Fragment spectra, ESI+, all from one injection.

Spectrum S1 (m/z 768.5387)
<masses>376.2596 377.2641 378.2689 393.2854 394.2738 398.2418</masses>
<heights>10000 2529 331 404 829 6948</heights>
<label>"C21H34N3O3+" "" "" "" "C26H36NO2+" ""</label>
Tentatively CC(C)(C)C(=O)Nc1cc(NC(=O)C(C)(C)C)cc(NC(=O)C(C)(C)C)c1 (C21H33N3O3, [2M+NH4]+). Another ion of the same compound would help confirm this. (p = 0.65). Elutes at 4.5 min.

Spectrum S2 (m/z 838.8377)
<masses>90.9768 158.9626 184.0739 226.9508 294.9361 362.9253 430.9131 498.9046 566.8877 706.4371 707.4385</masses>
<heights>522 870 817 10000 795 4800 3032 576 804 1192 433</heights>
Probably not a sample metabolite as such: salt cluster ion, C12H8O20F6Na11+. (p = 0.89). Elutes at 9.3 min.

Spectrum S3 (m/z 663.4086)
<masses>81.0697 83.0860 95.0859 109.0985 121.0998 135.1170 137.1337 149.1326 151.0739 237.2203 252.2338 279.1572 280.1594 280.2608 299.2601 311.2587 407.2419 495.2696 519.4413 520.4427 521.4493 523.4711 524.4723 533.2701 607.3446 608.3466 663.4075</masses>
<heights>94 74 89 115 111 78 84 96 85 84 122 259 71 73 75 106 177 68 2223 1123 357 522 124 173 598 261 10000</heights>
<label>"C6H9+" "" "" "" "" "" "" "C11H17+" "" "" "" "C14H24NaO4+" "" "" "" "C19H35O3+" "" "" "" "" "" "" "" "" "C31H52NaO10+ (C4H8 lost)" "" "precursor"</label>
Best ion formula, uncertain: C35H60NaO10+. A better scan would help confirm this. (p = 0.70). Elutes at 6.9 min.

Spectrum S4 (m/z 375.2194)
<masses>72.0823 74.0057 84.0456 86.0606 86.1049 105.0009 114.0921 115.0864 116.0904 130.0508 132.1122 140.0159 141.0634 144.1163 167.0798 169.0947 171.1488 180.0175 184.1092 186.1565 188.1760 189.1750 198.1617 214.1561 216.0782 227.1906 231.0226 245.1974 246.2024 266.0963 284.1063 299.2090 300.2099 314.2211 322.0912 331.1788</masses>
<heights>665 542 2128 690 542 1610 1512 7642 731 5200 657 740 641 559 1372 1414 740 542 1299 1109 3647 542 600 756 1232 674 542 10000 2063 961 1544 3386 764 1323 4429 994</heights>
Low-mass fragments fit 115.0864 C5H11N2O+, 114.0921 C6H12NO+, 86.0606 C4H8NO+. No formula scored well. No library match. Elutes at 4.4 min.

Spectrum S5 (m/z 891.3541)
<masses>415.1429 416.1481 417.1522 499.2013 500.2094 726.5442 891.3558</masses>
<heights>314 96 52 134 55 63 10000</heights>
Ion C53H58NaO7P2+, likely [M+Na]+ of C53H58O7P2; structure open. Another ion of the same compound would help confirm this. (p = 0.74). Elutes at 7.3 min.

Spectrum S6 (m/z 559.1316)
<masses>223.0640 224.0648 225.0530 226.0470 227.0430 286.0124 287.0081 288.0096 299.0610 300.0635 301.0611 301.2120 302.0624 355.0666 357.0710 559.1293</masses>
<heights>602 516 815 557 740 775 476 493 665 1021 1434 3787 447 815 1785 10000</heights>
No formula scored well. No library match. Elutes at 6.3 min.

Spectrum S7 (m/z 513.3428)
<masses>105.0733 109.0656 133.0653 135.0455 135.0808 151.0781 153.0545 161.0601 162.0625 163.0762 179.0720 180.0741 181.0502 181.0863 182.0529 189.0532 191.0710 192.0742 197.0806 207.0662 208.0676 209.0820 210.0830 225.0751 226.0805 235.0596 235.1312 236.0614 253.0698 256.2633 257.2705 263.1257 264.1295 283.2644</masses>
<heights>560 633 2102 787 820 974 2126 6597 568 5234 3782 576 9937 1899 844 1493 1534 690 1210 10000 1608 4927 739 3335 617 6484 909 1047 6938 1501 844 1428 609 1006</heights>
<label>"" "C7H9O+" "C9H9O+" "" "C9H11O+" "" "C8H9O3+" "C10H9O2+" "" "C10H11O2+" "" "" "C9H9O4+" "C10H13O3+" "" "" "C11H11O3+" "" "C10H13O4+" "C11H11O4+" "" "C11H13O4+" "" "" "" "C12H11O5+" "" "" "" "" "" "" "" "C18H35O2+"</label>
Ion C28H49O8+, likely [M+H]+ of C28H48O8; structure open. (p = 0.85). Elutes at 6.5 min.

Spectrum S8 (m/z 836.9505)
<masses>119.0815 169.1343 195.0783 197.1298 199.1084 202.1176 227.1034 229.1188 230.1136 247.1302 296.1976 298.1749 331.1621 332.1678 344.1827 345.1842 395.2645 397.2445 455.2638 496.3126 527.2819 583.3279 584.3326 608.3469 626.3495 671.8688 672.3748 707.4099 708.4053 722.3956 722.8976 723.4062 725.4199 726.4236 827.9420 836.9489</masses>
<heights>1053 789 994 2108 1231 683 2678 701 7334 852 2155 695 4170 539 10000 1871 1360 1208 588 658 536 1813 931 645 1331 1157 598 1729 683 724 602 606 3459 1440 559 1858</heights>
Low-mass fragments fit 169.1343 C9H17N2O+, 119.0815 C4H11N2O2+. No formula scored well. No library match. Elutes at 3.5 min.

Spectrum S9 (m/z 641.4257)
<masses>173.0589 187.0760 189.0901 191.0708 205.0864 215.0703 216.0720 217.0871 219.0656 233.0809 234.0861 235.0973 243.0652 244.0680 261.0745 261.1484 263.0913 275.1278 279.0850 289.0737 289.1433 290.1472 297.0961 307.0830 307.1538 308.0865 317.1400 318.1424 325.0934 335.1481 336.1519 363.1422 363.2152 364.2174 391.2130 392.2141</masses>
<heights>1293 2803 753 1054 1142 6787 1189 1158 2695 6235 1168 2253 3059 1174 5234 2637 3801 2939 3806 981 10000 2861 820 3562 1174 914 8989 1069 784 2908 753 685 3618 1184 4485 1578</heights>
<label>"" "C12H11O2+" "" "C11H11O3+" "C12H13O3+" "C13H11O3+" "" "C13H13O3+" "C12H11O4+" "C13H13O4+" "" "C13H15O4+" "C14H11O4+" "" "" "C16H21O3+" "C14H15O5+" "C16H19O4+" "" "" "C17H21O4+" "" "" "" "C17H23O5+" "" "C18H21O5+" "" "C15H17O8+" "" "" "" "" "" "" ""</label>
Best ion formula, uncertain: C35H61O10+. Another ion of the same compound would help confirm this. (p = 0.63). Elutes at 6.9 min.

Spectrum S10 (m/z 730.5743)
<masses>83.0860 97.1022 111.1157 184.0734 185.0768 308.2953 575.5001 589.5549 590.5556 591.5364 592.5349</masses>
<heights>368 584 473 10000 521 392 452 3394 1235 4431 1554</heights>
<label>"" "C7H13+" "" "C5H15NO4P+" "" "" "" "C39H73O3+" "" "C38H71O4+" ""</label>
Best ion formula, uncertain: C41H81NO7P+. (p = 0.90). Elutes at 6.9 min.

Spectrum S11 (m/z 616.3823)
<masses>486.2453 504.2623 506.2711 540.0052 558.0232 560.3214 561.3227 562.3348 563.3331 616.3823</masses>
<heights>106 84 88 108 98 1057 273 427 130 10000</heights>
Precursor loses C4H8 to 560.3214. Ranked ion formulas (unconfirmed): C33H55NNaO8+, score 0.19. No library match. Elutes at 6.5 min.

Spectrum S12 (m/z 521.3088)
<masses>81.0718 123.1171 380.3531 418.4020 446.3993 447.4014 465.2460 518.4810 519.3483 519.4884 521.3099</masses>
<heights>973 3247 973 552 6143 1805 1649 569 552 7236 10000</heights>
Precursor loses C4H8 to 465.2460. Low-mass fragments fit 123.1171 C9H15+. No formula scored well. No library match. Elutes at 6.4 min.

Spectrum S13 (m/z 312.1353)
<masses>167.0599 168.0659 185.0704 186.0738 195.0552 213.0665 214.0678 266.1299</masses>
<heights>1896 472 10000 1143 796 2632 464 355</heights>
<label>"C11H7N2+ from *c1cc2c(cn1)[nH]c1ccccc12" "" "C11H9N2O+" "" "C12H7N2O+ from *C(=O)c1cc2c(cn1)[nH]c1ccccc12" "C12H9N2O2+ (C5H9NO lost)" "" ""</label>
Likely CC(C)C(NC(=O)c1cc2c(cn1)[nH]c1ccccc12)C(=O)O (C17H17N3O3, [M+H]+). (p = 0.72). Elutes at 3.9 min.
Structure candidates for C17H17N3O3 [M+H]+, most likely first: 0.72 CC(C)C(NC(=O)c1cc2c(cn1)[nH]c1ccccc12)C(=O)O; 0.28 other

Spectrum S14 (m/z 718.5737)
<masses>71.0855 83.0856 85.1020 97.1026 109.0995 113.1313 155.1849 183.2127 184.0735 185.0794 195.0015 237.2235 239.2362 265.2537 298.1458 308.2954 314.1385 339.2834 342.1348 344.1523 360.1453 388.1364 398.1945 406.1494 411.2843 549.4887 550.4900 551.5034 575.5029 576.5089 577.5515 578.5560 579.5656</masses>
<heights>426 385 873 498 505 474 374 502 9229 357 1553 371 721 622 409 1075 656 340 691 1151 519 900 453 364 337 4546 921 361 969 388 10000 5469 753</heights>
<label>"C5H11+" "" "C6H13+" "" "" "" "" "" "C5H15NO4P+" "" "" "" "" "C18H33O+" "" "C20H38NO+" "" "" "" "" "" "" "" "" "" "C35H65O4+" "" "" "C37H67O4+" "" "" "" ""</label>
Best ion formula, uncertain: C40H81NO7P+. A better scan would help confirm this. (p = 0.71). Elutes at 6.8 min.

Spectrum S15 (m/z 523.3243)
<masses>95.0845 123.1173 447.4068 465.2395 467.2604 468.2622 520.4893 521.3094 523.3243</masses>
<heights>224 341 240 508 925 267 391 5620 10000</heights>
Low-mass fragments fit 123.1173 C9H15+. Ranked ion formulas (unconfirmed): C27H48NaO8+, score 0.38. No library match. Elutes at 6.4 min.

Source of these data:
Source: Akkermansia muciniphila
Instrument: impact HD
Extract: methanol-water (4:1)
Data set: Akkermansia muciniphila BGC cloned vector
Tags: Gut microbiome, Akkermansia muciniphila
Repository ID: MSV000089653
